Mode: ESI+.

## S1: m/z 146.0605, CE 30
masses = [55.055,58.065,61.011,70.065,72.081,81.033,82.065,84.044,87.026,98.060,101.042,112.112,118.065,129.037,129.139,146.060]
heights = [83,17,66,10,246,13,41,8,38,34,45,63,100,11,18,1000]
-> The ion is C9H8NO+. This scan alone may not settle the call. The spectrum may be mixed. tR 7.2 min.

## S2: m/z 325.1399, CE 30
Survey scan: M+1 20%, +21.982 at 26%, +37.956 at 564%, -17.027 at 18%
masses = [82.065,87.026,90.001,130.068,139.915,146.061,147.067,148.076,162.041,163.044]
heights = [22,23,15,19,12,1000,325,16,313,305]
annotation = ["","","","","","C9H8NO+","","","C5H8NO5+",""]
-> The ion is C15H21N2O6+. This scan alone may not settle the call. tR 7.2 min.
Ranked candidates for C15H17NO6 [M+NH4]+: beta-glucosyl-8-hydroxyquinoline, OCC1OC(Oc2cccc3cccnc23)C(O)C(O)C1O (11%); not listed (89%)

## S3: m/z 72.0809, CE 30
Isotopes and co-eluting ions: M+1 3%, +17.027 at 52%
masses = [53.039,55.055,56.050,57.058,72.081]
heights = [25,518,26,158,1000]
annotation = ["","C4H7+ (loss of NH3)","C3H6N+ (loss of CH4)","","precursor"]
-> The ion is C4H10N+. tR 7.2 min.

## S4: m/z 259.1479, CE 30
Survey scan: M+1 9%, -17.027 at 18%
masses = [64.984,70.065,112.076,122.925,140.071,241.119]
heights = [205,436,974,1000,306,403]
annotation = ["","C4H8N+","C6H10NO+","","C7H10NO2+",""]
-> The ion is C12H23N2O2S+. Another ion of the same compound would help confirm this. tR 7.2 min.

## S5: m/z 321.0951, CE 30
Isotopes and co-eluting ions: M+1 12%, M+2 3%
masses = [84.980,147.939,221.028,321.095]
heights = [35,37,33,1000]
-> The ion is C11H22KO8+. Another ion of the same compound would help confirm this. tR 7.2 min.

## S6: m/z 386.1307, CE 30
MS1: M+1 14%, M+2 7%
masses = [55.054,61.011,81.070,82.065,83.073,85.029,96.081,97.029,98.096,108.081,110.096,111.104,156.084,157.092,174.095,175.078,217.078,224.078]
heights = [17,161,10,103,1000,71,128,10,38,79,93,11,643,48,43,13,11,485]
annotation = ["","C2H5S+","","C5H8N+","","C4H5O2+","C6H10N+","","","C7H10N+","C7H12N+","","C8H14NS+","","C8H16NOS+","","","C8H18NO2S2+"]
-> Likely formula C14H27NO7S2 ([M+H]+, ion C14H28NO7S2+). Likely class: Organooxygen compounds. tR 7.2 min.
Ranked candidates for C14H27NO7S2 [M+H]+: CS(=O)CCCCCCC(=NO)SC1OC(CO)C(O)C(O)C1O (16%); CSCCCCCCC(=NO)S(=O)C1OC(CO)C(O)C(O)C1O (in silico) (4%); not listed (80%)

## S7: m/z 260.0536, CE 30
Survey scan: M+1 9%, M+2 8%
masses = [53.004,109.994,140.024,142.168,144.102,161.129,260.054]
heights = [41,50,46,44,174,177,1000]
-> Ion formula probably C6H15NO8P+. This scan alone may not settle the call. tR 7.2 min.

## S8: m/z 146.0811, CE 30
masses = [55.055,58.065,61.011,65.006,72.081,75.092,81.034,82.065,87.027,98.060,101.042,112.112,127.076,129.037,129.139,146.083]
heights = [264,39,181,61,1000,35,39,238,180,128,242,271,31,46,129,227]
annotation = ["C4H7+ (loss of C2H5NO3)","","","","C4H10N+ (loss of C2H2O3)","","","C5H8N+ (loss of CH2O2 + H2O)","","C5H8NO+ (loss of CH4O2)","","","","","","precursor"]
-> Likely formula C6H11NO3 ([M+H]+, ion C6H12NO3+). Likely class: Carboxylic acids and derivatives. The spectrum may be mixed. tR 7.2 min.

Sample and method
Organism or sample type: Arabidopsis thaliana
Mass spectrometer: Thermo Q Exactive HF hybrid Orbitrap
Method: HILIC amide, positive mode
Material: plant tissue
Project: Arabidopsis Nit1 knockout metabolomics
Repository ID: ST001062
